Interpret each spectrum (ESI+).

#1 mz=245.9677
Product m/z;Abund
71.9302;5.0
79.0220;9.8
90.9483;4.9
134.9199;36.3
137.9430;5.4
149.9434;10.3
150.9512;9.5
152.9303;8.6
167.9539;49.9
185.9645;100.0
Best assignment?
Reads as inorganic or metal-containing ion. Confidence 0.80. RT 1.1 min.

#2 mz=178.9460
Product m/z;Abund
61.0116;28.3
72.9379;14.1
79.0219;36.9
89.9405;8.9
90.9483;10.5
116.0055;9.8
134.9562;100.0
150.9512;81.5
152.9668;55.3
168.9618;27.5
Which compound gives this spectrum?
Reads as inorganic or metal-containing ion. Confidence 0.80. RT 1.1 min.

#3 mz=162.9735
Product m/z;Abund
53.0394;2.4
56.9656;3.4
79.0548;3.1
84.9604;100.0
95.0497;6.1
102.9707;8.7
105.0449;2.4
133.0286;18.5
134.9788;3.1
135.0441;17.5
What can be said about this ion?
Likely calcium adduct ion: CaC3H7O3S+. Confidence 0.60. RT 1.1 min.

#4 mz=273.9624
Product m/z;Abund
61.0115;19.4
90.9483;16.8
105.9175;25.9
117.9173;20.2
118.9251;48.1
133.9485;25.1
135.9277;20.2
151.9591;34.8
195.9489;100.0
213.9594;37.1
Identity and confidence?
Reads as inorganic or metal-containing ion. Confidence 0.80. RT 1.1 min.

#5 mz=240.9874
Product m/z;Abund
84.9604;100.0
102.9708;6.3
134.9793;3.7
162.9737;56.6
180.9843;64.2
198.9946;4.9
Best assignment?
Reads as inorganic or metal-containing ion. Confidence 0.80. RT 1.1 min.

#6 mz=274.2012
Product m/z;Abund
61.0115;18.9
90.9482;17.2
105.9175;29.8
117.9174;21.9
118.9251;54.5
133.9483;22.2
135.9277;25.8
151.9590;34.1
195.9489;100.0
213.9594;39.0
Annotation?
Reads as inorganic or metal-containing ion. Confidence 0.80. RT 1.1 min.

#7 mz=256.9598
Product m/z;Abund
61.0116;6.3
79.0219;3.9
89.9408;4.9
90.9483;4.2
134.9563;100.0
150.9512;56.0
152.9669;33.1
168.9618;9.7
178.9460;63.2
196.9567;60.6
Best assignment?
Reads as inorganic or metal-containing ion. Confidence 0.80. RT 1.1 min.

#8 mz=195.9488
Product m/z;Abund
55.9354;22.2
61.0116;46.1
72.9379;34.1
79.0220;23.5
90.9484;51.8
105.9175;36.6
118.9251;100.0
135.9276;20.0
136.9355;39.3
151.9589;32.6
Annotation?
Reads as inorganic or metal-containing ion. Confidence 0.80. RT 1.1 min.

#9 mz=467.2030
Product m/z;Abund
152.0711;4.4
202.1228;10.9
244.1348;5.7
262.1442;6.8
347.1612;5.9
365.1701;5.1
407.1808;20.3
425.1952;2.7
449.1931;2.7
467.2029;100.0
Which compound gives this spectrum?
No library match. No confident formula. Precursor loses H2O to 449.1931, C2H2O to 425.1952. By mass alone: 152.0711 C8H10NO2+. RT 1.2 min.

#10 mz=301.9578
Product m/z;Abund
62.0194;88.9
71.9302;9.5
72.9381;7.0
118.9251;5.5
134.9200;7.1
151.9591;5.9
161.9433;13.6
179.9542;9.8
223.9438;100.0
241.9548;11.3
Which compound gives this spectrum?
Reads as inorganic or metal-containing ion. Confidence 0.80. RT 1.2 min.

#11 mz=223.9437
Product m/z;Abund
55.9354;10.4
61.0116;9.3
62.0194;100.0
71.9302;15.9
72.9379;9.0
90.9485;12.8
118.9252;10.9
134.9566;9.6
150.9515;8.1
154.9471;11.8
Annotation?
Reads as inorganic or metal-containing ion. Confidence 0.80. RT 1.2 min.

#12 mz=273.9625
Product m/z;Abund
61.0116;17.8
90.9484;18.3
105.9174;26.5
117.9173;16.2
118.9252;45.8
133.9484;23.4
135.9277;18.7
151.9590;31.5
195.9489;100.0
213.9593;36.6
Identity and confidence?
Reads as inorganic or metal-containing ion. Confidence 0.80. RT 1.2 min.

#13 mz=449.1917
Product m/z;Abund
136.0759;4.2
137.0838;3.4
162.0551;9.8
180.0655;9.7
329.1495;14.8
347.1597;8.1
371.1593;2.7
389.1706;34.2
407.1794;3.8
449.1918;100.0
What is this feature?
Tentative composition C22H29N2O8+. Confidence 0.58. RT 1.2 min.
Chance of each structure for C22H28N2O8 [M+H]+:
  COC(=O)C1CC(OC(C)=O)C(=O)C2C1(C)CCC1C(=O)OC(c3nc(C)no3)CC12C 0.39
  not listed 0.61
Peaks:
  m/z 449.1918 C22H29N2O8+ (precursor)
  m/z 389.1706 C20H25N2O6+ (C2H4O2 lost)
  m/z 347.1597 C15H25NO8+•
  m/z 329.1495 C18H21N2O4+
  m/z 180.0655 C9H10NO3+
  m/z 162.0551 C9H8NO2+
  m/z 136.0759 C8H10NO+

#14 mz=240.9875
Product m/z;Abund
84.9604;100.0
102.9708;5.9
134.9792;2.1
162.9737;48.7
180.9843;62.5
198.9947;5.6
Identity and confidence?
Reads as inorganic or metal-containing ion. Confidence 0.80. RT 1.2 min.

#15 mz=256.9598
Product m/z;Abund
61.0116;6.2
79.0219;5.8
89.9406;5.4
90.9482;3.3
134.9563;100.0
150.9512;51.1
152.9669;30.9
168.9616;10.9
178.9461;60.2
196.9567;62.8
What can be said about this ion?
Reads as inorganic or metal-containing ion. Confidence 0.80. RT 1.2 min.

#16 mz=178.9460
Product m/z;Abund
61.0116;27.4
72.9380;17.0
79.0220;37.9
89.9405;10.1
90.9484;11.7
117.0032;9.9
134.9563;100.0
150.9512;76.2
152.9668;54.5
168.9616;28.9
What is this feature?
Reads as inorganic or metal-containing ion. Confidence 0.80. RT 1.2 min.

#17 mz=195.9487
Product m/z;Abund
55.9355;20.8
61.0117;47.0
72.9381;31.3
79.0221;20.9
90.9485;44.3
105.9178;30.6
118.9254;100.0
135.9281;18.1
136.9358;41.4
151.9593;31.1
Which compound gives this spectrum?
Reads as inorganic or metal-containing ion. Confidence 0.80. RT 1.2 min.

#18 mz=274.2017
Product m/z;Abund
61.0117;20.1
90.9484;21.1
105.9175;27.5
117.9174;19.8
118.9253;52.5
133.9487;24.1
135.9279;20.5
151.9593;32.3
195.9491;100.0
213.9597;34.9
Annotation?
Reads as inorganic or metal-containing ion. Confidence 0.80. RT 1.2 min.

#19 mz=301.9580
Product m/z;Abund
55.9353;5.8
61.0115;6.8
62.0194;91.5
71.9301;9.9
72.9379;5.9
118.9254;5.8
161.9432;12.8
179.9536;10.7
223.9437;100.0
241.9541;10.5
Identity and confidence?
Reads as inorganic or metal-containing ion. Confidence 0.80. RT 1.2 min.

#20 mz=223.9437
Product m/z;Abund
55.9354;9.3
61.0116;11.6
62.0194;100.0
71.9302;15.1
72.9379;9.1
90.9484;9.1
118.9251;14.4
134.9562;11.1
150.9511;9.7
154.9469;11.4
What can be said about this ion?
Reads as inorganic or metal-containing ion. Confidence 0.80. RT 1.2 min.

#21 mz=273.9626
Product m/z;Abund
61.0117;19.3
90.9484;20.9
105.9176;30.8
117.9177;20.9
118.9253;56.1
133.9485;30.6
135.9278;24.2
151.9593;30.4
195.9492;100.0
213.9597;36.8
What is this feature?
Reads as inorganic or metal-containing ion. Confidence 0.80. RT 1.2 min.

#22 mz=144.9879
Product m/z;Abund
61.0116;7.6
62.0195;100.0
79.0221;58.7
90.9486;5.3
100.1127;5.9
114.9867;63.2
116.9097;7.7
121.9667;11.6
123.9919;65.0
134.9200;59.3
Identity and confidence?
Reads as inorganic or metal-containing ion. A better scan would help confirm this. Confidence 0.78. RT 1.2 min.

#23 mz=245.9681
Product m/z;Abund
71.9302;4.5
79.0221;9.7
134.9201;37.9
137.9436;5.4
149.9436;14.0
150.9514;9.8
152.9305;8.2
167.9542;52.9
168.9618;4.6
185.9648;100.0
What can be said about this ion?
Reads as inorganic or metal-containing ion. Confidence 0.80. RT 1.2 min.

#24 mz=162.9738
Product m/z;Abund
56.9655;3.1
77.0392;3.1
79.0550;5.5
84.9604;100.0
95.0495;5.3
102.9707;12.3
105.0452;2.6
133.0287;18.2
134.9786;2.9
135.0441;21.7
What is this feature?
Likely calcium adduct ion: CaC3H7O3S+. Confidence 0.60. RT 1.2 min.

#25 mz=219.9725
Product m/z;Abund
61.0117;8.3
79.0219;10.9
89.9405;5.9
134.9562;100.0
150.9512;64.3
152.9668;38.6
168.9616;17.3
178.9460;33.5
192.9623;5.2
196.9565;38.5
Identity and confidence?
Reads as inorganic or metal-containing ion. Confidence 0.80. RT 1.2 min.

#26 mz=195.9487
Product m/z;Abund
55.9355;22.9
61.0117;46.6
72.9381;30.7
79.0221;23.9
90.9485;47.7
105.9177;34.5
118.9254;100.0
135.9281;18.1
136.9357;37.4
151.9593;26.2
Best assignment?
Reads as inorganic or metal-containing ion. Confidence 0.80. RT 1.2 min.

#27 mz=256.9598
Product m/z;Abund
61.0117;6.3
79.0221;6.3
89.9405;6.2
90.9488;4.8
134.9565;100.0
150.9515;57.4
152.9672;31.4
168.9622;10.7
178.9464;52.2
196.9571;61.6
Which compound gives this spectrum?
Reads as inorganic or metal-containing ion. Confidence 0.80. RT 1.2 min.

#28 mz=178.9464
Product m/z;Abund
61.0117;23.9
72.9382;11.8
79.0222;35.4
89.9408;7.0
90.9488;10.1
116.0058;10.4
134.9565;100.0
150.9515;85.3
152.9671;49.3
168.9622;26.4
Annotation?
Reads as inorganic or metal-containing ion. Confidence 0.80. RT 1.2 min.

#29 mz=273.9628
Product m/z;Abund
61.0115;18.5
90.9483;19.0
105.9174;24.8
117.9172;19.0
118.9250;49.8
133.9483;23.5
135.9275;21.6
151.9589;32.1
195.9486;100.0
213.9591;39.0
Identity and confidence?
Reads as inorganic or metal-containing ion. Confidence 0.80. RT 1.2 min.

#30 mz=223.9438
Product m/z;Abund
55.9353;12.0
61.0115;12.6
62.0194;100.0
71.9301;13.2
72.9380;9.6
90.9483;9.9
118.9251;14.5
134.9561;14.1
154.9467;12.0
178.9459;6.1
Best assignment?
Reads as inorganic or metal-containing ion. Confidence 0.80. RT 1.2 min.

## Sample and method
Species: Carissa bispinosa
Instrument: Q Exactive
Extract: ethyl acetate (100%)
Material: leaves
Method: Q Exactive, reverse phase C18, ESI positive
Project: sdiv ecometabolomics toydataset
Repository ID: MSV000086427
